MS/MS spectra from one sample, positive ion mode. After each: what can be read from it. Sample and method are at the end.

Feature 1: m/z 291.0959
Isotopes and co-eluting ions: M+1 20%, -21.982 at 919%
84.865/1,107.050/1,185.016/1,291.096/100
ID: Ion formula C12H16N2NaO5+; adduct and structure open. Another ion of the same compound would help confirm this. It comes off at 1.9 min. Energy setting: 30.

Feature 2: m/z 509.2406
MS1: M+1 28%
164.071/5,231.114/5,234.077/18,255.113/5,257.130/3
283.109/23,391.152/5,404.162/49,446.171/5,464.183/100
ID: Tentative composition C27H33N4O6+. It comes off at 2.0 min. Energy setting: 30.
Peak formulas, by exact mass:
464.183 = C25H26N3O6+
404.162 = C23H22N3O4+
283.109 = C16H15N2O3+
255.113 = C15H15N2O2+
234.077 = C12H12NO4+
231.114 = C13H15N2O2+
164.071 = C9H10NO2+

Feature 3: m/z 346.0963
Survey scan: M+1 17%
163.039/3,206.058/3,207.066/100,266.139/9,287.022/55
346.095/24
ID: Likely formula C14H20NO7S ([M]+, ion C14H20NO7S+). Likely class: Cinnamic acids and derivatives. It comes off at 2.0 min. Energy setting: 30.
Ranked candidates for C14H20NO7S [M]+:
C[N+](C)(C)CCOC(=O)C=Cc1ccc(O)c(OS(=O)(=O)O)c1 (in silico) (0.05)
C[N+](C)(C)CCOC(=O)C=Cc1ccc(OS(=O)(=O)O)c(O)c1 (in silico) (0.05)
other (0.90)
Peak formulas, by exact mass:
346.095 = precursor
287.022 = C11H11O7S+
266.139 = C14H20NO4+
207.066 = C11H11O4+

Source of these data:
Source: Homo sapiens
MS platform: Thermo Q Exactive Plus Orbitrap
Time: time point 16
Method: HILIC, positive mode
Material: jejunum lumen supernatant
Run details: factor: Time point 16
Study: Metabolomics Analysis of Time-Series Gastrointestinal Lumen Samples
